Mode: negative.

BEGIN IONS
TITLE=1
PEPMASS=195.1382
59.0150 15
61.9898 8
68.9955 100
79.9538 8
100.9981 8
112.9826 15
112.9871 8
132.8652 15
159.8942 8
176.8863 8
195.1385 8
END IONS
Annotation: Ion formula probably C12H19O2-. This scan alone may not settle the call. Much of the strong signal is not assigned to this ion. Eluted at 0.7 min.

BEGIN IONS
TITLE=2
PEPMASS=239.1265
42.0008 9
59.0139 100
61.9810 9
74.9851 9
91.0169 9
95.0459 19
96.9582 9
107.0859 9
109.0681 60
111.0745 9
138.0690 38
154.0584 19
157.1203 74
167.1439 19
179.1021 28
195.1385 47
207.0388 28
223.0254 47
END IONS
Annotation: The ion is C13H19O4-. This scan alone may not settle the call. Much of the strong signal is not assigned to this ion. Eluted at 0.7 min.

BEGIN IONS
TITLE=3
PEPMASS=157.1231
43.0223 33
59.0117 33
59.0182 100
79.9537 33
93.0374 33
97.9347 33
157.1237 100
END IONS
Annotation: Likely formula C9H18O2 ([M-H]-, ion C9H17O2-). Much of the strong signal is not assigned to this ion. Eluted at 0.8 min.

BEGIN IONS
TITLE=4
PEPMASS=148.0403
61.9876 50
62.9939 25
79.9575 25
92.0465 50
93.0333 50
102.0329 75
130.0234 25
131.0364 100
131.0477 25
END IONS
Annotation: Ion formula probably C8H6NO2-. Eluted at 0.8 min.

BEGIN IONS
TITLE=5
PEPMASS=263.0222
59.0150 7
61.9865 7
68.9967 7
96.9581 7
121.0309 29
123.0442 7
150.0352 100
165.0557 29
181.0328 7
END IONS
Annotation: Likely formula C9H12O7S ([M-H]-, ion C9H11O7S-). Eluted at 0.8 min.

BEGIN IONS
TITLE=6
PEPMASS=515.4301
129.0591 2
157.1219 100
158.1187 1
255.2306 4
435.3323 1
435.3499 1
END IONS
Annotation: Ion formula probably C30H59O6-. This scan alone may not settle the call. Eluted at 0.8 min.

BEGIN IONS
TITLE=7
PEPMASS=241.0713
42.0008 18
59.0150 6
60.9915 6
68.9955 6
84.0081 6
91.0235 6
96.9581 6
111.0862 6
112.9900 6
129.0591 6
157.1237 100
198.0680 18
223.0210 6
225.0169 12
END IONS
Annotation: The ion is C12H9N4O2-. This scan alone may not settle the call. Much of the strong signal is not assigned to this ion. The spectrum may be mixed. Eluted at 0.8 min.

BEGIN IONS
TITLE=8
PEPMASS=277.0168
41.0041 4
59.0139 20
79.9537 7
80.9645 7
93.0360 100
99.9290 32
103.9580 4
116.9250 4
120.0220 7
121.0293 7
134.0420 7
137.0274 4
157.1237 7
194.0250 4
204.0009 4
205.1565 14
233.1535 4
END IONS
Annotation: Ion formula probably C13H9O5S-. This scan alone may not settle the call. The spectrum may be mixed. Eluted at 0.8 min.

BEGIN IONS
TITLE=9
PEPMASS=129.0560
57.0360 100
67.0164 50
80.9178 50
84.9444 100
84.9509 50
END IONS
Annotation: Ion formula probably C6H9O3-. Possibly formed in the source. Much of the strong signal is not assigned to this ion. Eluted at 0.8 min.

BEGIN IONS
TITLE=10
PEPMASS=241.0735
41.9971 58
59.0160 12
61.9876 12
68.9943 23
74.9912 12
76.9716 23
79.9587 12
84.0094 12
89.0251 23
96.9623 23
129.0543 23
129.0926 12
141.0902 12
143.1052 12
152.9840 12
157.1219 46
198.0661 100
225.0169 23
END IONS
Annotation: Ion formula probably C12H9N4O2-. Much of the strong signal is not assigned to this ion. The spectrum may be mixed. Eluted at 0.8 min.

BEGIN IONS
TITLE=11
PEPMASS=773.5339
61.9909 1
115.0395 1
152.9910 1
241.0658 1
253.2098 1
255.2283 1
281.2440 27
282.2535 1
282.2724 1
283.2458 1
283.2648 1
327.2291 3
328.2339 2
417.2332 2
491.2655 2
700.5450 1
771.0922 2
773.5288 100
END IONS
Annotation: The ion is C42H78O10P-. Eluted at 0.8 min.

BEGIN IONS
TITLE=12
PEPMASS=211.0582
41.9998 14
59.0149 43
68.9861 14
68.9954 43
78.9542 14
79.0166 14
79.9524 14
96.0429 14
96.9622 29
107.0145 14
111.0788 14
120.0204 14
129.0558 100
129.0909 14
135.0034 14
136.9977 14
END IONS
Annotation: Precursor loses C5H8O4 to 79.0166. Small ions: 59.0149 C2H3O2-. Formula: undetermined. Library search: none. Eluted at 0.9 min.

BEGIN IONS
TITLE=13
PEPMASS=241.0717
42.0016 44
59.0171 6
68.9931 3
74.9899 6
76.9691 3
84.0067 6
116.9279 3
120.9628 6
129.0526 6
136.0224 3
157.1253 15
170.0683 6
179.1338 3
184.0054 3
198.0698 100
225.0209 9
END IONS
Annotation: The ion is C12H9N4O2-. This scan alone may not settle the call. Much of the strong signal is not assigned to this ion. Eluted at 0.9 min.

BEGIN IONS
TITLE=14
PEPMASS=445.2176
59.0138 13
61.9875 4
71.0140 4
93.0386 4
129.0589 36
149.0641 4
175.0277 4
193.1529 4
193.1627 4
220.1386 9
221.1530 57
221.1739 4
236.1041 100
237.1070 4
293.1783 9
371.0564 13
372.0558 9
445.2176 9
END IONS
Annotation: Small ions: 59.0138 C2H3O2-. Tentative formulas, best first: C24H33N2O4S- (score 0.11, explains 64%). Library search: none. Eluted at 0.9 min.

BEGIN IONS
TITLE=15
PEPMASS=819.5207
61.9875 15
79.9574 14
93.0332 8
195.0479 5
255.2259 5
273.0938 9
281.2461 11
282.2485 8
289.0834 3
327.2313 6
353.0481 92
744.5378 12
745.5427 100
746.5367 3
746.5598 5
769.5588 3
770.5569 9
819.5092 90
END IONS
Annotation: Ion formula probably C46H76O10P-. The spectrum may be mixed. Eluted at 0.9 min.

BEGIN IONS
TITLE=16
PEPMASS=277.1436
59.0128 6 C2H3O2-
61.9876 2
63.9645 2
65.0389 2
75.0228 2
77.0407 38 C6H5-
79.9562 7
80.9671 6
83.0104 2
93.0346 100 C6H5O-
94.0362 2
96.9567 2
121.0309 7 C7H5O2-
127.1094 9
129.0909 4
134.0387 14
147.0093 7
205.1605 6 C14H21O- loss of C2O3
END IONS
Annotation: Likely formula C16H22O4 ([M-H]-, ion C16H21O4-). Eluted at 0.9 min.
Ranked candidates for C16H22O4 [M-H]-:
  0.30 MEHP, CCCCC(CC)COC(=O)c1ccccc1C(=O)O
  0.19 Octyl hydrogen phthalate, CCCCCCCCOC(=O)c1ccccc1C(=O)O
  0.51 other

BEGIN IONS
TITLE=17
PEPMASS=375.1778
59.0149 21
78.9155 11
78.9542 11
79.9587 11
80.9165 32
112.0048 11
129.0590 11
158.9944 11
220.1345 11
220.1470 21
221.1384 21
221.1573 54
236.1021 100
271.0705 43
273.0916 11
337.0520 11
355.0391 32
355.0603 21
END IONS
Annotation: Small ions: 112.0048 C4H2NO3-, 59.0149 C2H3O2-. Tentative formulas, best first: C17H31N2O3S2- (score 0.09, explains 63%). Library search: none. The spectrum may be mixed. Eluted at 0.9 min.

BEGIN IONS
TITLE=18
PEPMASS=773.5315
152.9909 1
277.1516 1
279.2257 1
281.2510 25 C18H33O2-
283.2363 1
283.2623 1
284.2422 1
327.2340 4 C22H31O2-
328.2312 2
353.0483 5
355.0630 2
375.0379 1
417.2272 2
417.2473 3
464.3043 1
491.2777 4 C24H44O8P-
699.5372 1
773.5284 100 precursor
END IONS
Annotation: Likely formula C42H79O10P ([M-H]-, ion C42H78O10P-). Eluted at 0.9 min.

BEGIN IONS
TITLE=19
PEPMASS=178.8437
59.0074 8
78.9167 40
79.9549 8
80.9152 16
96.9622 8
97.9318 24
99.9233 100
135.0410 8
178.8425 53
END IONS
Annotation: Likely inorganic or metal-containing ion. The spectrum may be mixed. Eluted at 0.9 min.

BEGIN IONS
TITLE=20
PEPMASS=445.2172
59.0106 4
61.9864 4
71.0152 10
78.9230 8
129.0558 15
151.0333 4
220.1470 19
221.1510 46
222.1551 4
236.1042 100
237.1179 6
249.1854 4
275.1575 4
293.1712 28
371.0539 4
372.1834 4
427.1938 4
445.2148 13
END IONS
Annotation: Small ions: 71.0152 C3H3O2-. Tentative formulas, best first: C24H33N2O4S- (score 0.14, explains 76%). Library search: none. Eluted at 0.9 min.

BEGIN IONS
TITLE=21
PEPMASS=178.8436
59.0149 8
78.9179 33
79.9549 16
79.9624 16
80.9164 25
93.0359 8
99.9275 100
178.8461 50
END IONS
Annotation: Likely inorganic or metal-containing ion. The spectrum may be mixed. Eluted at 0.9 min.

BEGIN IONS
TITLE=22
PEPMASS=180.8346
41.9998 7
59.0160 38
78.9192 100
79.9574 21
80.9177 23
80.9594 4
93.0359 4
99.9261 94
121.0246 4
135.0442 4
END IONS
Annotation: Likely inorganic or metal-containing ion. Eluted at 0.9 min.

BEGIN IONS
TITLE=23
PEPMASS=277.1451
59.0106 3
76.0289 3
77.0382 21
79.9561 6
80.9139 6
93.0345 100 C6H5O-
107.0508 6 C7H7O-
121.0338 9
127.1093 9
129.0525 3
134.0386 18
145.0327 3
147.0092 9
155.9860 3
205.1563 3
205.1684 3
233.1404 3
END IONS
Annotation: Tentatively MEHP, CCCCC(CC)COC(=O)c1ccccc1C(=O)O or a related isomer (C16H22O4, [M-H]-). This scan alone may not settle the call. Eluted at 0.9 min.
Ranked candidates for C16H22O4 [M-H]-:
  0.43 MEHP, CCCCC(CC)COC(=O)c1ccccc1C(=O)O
  0.18 Octyl hydrogen phthalate, CCCCCCCCOC(=O)c1ccccc1C(=O)O
  0.39 other

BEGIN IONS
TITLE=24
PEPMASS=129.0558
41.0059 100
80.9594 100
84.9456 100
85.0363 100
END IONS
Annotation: The ion is C6H9O3-. Much of the strong signal is not assigned to this ion. Eluted at 1.0 min.

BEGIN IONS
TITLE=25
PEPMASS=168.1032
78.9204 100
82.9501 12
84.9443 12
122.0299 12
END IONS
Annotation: Ion formula probably C9H14NO2-. Much of the strong signal is not assigned to this ion. Eluted at 1.0 min.

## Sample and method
Organism: Homo sapiens
Mass spectrometer: ABI Sciex 6600 TripleTOF
Preparation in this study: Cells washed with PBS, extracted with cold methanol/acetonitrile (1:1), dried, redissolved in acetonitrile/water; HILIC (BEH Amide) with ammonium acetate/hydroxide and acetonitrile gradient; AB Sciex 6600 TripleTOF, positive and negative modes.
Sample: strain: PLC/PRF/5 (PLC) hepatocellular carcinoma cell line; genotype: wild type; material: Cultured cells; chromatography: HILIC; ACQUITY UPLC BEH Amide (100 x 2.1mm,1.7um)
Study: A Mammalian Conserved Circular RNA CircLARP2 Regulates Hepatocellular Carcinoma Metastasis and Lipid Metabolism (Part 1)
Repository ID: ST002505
